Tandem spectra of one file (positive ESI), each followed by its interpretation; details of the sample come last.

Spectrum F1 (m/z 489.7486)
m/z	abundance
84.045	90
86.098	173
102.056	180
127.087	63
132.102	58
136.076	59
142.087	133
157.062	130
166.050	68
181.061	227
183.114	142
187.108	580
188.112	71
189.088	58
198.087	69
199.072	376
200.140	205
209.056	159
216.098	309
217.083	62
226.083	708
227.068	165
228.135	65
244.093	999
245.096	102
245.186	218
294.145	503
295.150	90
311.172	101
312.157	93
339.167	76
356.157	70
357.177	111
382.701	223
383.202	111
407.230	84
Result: By mass alone: 102.056 C4H8NO2+, 86.098 C5H12N+, 84.045 C4H6NO+. Commonly read as 86.098 (leucine or isoleucine immonium), though other structures fit. Observed at 3.6 min.

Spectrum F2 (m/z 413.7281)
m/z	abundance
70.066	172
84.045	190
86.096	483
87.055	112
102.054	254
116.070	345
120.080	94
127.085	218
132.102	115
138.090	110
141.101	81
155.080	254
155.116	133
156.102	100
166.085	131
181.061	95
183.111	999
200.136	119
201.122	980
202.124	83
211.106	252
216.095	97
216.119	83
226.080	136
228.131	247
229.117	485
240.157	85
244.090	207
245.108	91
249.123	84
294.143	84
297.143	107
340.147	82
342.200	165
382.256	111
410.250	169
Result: By mass alone: 116.070 C5H10NO2+, 102.054 C4H8NO2+, 87.055 C3H7N2O+, 86.096 C5H12N+, 84.045 C4H6NO+, 70.066 C4H8N+. Commonly read as 86.096 (leucine or isoleucine immonium), 84.045 (glutamate or glutamine fragment), 70.066 (proline immonium), though other structures fit. Observed at 3.7 min.

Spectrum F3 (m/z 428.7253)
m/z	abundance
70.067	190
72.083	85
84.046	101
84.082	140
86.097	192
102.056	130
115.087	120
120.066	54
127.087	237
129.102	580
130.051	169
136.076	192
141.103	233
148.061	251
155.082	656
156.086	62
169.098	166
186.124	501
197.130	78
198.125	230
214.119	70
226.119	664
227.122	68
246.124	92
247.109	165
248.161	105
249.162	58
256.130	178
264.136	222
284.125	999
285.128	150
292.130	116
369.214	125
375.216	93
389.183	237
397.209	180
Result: By mass alone: 115.087 C5H11N2O+, 102.056 C4H8NO2+, 86.097 C5H12N+, 84.082 C5H10N+, 84.046 C4H6NO+. Commonly read as 86.097 (leucine or isoleucine immonium), though other structures fit. Observed at 3.5 min.

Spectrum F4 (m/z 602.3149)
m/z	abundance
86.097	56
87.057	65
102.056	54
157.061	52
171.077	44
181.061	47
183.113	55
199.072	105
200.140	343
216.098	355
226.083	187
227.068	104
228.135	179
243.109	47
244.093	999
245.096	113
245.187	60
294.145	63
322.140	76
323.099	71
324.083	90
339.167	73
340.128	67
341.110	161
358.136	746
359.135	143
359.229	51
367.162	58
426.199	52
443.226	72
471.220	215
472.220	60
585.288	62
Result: [M+H]+ of C25H43N7O10; a weak lead is CC(C)CC(NC(=O)C(CC(C)C)NC(=O)C(CC(N)=O)NC(=O)C(CCC(=O)O)NC(=O)C(N)CC(N)=O)C(=O)O or something close to it. Observed at 3.6 min.
Candidates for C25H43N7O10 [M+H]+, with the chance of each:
- CC(C)CC(NC(=O)C(CC(C)C)NC(=O)C(CC(N)=O)NC(=O)C(CCC(=O)O)NC(=O)C(N)CC(N)=O)C(=O)O: 18%
- CCC(C)C(NC(=O)C(CC(N)=O)NC(=O)C(CCC(=O)O)NC(=O)C(N)CC(N)=O)C(=O)NC(CC(C)C)C(=O)O (in silico): 3%
- other: 79%
Fragment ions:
- m/z 585.288 C25H41N6O10+ (NH3 lost)
- m/z 358.136 C13H20N5O7+
- m/z 341.110 C13H17N4O7+
- m/z 340.128 C13H18N5O6+
- m/z 245.187 C12H25N2O3+
- m/z 228.135 C10H18N3O3+
- m/z 200.140 C9H18N3O2+
- m/z 183.113 C9H15N2O2+
- m/z 181.061 C8H9N2O3+
- m/z 171.077 C7H11N2O3+
- m/z 157.061 C6H9N2O3+
- m/z 102.056 C4H8NO2+
- m/z 87.057 C3H7N2O+
- m/z 86.097 C5H12N+

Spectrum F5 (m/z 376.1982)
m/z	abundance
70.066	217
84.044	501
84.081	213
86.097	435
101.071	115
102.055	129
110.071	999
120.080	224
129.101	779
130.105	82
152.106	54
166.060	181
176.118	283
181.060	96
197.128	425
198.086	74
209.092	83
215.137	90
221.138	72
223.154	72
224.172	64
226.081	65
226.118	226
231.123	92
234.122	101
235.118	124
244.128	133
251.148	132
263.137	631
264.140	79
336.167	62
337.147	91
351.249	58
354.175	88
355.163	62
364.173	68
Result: By mass alone: 102.055 C4H8NO2+, 101.071 C4H9N2O+, 86.097 C5H12N+, 84.081 C5H10N+, 70.066 C4H8N+. Commonly read as 86.097 (leucine or isoleucine immonium), 84.081 (lysine or pipecolate immonium), 70.066 (proline immonium), though other structures fit. Formula candidates: C18H26N5O4+, score 0.14. Observed at 3.6 min.

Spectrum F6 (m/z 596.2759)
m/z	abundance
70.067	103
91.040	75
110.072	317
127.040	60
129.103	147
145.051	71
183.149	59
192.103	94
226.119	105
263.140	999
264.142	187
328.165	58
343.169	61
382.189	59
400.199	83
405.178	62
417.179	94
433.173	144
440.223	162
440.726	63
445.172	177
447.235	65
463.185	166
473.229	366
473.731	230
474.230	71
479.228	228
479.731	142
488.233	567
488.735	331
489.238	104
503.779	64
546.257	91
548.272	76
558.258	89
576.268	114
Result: Mass differences fit HF to 576.268. Observed at 3.5 min.

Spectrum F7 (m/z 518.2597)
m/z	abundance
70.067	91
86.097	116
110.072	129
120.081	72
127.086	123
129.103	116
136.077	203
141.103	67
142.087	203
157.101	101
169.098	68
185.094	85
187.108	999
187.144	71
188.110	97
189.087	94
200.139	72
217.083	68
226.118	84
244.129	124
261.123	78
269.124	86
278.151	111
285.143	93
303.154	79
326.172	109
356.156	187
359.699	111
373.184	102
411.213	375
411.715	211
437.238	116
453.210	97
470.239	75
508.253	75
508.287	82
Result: By mass alone: 120.081 C8H10N+, 86.097 C5H12N+. Observed at 3.5 min.

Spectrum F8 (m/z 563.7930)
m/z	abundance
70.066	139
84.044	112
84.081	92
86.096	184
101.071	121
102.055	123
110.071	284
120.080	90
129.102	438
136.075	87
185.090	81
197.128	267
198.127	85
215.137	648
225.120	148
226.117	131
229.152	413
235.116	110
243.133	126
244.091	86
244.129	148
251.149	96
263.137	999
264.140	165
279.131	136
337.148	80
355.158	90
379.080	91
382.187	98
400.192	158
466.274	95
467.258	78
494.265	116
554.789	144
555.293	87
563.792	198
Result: By mass alone: 102.055 C4H8NO2+, 101.071 C4H9N2O+, 86.096 C5H12N+, 84.081 C5H10N+, 70.066 C4H8N+. Commonly read as 86.096 (leucine or isoleucine immonium), though other structures fit. Observed at 3.7 min.

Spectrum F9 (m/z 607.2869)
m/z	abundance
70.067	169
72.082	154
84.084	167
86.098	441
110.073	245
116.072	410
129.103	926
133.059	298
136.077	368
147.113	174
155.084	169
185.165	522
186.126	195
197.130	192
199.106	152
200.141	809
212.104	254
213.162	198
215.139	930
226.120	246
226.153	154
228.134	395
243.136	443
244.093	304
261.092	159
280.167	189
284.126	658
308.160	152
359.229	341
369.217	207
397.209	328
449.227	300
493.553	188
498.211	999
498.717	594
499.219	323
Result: By mass alone: 116.072 C5H10NO2+, 86.098 C5H12N+, 72.082 C4H10N+, 70.067 C4H8N+. Commonly read as 86.098 (leucine or isoleucine immonium), 70.067 (proline immonium), though other structures fit. Observed at 3.5 min.

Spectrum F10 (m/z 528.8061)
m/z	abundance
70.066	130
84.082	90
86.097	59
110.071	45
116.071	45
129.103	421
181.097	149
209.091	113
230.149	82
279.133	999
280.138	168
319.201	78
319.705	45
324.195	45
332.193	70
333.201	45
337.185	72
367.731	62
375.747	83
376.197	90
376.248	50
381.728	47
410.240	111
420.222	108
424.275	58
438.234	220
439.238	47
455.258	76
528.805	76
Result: By mass alone: 86.097 C5H12N+, 84.082 C5H10N+, 70.066 C4H8N+. Observed at 3.6 min.

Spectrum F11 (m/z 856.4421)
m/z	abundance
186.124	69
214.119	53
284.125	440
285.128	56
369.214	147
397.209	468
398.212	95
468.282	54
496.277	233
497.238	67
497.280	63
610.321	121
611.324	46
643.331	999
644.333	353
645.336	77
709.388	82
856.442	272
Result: Ion C37H62N9O14+, likely [M+H]+ of C37H61N9O14; structure open. Observed at 3.6 min.
Candidates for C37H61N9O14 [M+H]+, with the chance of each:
- CCC(C)C(NC(=O)C(CCC(=O)O)NC(=O)CNC(=O)C1CCCN1C(=O)C(NC(=O)C(N)CC(N)=O)C(C)C)C(=O)NC(C(=O)NC(CCC(=O)O)C(=O)O)C(C)C (in silico): 7%
- CC(C)CC(NC(=O)C(CCC(=O)O)NC(=O)CNC(=O)C1CCCN1C(=O)C(NC(=O)C(N)CC(N)=O)C(C)C)C(=O)NC(C(=O)NC(CCC(=O)O)C(=O)O)C(C)C (in silico): 4%
- other: 89%
Fragment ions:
- m/z 856.442 C37H62N9O14+ (precursor)
- m/z 214.119 C9H16N3O3+
- m/z 186.124 C8H16N3O2+

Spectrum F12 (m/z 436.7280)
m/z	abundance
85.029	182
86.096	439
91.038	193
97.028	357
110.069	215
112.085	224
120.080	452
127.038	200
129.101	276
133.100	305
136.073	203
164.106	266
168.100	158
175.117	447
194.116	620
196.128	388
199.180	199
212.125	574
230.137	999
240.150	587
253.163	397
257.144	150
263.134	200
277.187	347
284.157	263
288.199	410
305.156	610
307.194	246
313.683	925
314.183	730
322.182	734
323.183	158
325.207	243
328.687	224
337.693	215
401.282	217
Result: By mass alone: 91.038 C3H7O3+, 86.096 C5H12N+, 85.029 C4H5O2+. Commonly read as 86.096 (leucine or isoleucine immonium), though other structures fit. Observed at 3.7 min.

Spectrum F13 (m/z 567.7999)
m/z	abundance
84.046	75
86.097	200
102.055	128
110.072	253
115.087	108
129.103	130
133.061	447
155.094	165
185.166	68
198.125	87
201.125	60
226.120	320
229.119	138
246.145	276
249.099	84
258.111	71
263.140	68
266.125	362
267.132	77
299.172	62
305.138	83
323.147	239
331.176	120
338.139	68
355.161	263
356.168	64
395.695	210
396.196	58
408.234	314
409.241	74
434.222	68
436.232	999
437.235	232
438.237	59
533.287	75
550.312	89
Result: By mass alone: 115.087 C5H11N2O+, 102.055 C4H8NO2+, 86.097 C5H12N+, 84.046 C4H6NO+. Commonly read as 86.097 (leucine or isoleucine immonium), though other structures fit. Observed at 3.6 min.

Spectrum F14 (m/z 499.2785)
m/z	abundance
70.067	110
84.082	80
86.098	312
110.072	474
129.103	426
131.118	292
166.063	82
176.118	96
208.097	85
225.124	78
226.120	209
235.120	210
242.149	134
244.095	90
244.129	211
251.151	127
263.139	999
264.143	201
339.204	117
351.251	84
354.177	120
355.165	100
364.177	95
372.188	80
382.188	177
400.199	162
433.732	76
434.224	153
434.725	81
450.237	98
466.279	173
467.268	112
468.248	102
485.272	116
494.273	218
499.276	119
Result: By mass alone: 86.098 C5H12N+, 84.082 C5H10N+. Commonly read as 86.098 (leucine or isoleucine immonium), though other structures fit. Observed at 3.5 min.

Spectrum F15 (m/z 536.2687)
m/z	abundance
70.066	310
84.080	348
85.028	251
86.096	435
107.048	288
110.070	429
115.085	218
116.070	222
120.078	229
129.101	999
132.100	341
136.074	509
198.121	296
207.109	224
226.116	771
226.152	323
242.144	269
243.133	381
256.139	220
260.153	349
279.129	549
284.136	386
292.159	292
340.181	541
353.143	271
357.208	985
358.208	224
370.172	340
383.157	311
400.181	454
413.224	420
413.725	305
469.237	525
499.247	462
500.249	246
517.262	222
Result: Mass differences fit 2 H2O to 500.249. By mass alone: 116.070 C5H10NO2+, 86.096 C5H12N+, 84.080 C5H10N+, 70.066 C4H8N+. Commonly read as 86.096 (leucine or isoleucine immonium), 84.080 (lysine or pipecolate immonium), 70.066 (proline immonium), though other structures fit. Observed at 3.7 min.

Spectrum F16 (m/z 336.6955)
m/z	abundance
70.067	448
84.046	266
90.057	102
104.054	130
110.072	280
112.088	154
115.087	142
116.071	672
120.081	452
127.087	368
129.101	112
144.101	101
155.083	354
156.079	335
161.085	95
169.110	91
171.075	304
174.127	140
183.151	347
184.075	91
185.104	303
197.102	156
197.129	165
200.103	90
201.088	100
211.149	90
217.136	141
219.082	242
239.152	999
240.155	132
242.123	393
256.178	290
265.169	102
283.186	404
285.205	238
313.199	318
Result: By mass alone: 116.071 C5H10NO2+, 115.087 C5H11N2O+, 84.046 C4H6NO+. Commonly read as 84.046 (glutamate or glutamine fragment), though other structures fit. Observed at 3.5 min.

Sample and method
Source given for the study: food metagenome
Instrument: maXis
Study design: A test dataset of diverse food samples (plant, meat, dairy, fish, processed foods) analysed by untargeted LC-MS/MS for a food ontology and metabolomics workshop. Each run is a different food item; no experimental intervention is designed.
Preparation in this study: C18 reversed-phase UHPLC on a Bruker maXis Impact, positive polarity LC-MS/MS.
Sample: setting: food; method: maXis Impact C18 RP-UHPLC positive mode; material: home made stuffed peppers (cumin, salt, pepper, creamcheese, chedar cheese, mozerella cheese, bacon, jalipino peppers)
Title: GFOP CMI workshop test data
